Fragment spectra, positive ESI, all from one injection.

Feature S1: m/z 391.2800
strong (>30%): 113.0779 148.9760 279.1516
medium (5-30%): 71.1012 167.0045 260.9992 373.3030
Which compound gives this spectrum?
Ion formula probably C24H39O4+. A better scan would help confirm this. Some main peaks are unassigned, so the spectrum may be mixed. tR 3052 s.

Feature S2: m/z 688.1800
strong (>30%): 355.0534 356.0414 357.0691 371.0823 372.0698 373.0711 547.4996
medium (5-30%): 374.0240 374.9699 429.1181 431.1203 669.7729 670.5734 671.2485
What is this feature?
Likely siloxane background ion. A better scan would help confirm this. tR 2798 s.

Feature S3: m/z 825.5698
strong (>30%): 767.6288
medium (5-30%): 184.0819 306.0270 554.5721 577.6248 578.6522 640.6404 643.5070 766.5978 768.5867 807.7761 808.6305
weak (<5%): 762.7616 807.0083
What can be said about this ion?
The ion is C45H82N2O9P+. A better scan would help confirm this. Some main peaks are unassigned, so the spectrum may be mixed. tR 2617 s.

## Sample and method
Source: Mus musculus
Acquired on: LTQ Orbitrap Velos
Time: 2 days
Method: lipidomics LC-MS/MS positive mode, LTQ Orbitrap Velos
Material: lung
Data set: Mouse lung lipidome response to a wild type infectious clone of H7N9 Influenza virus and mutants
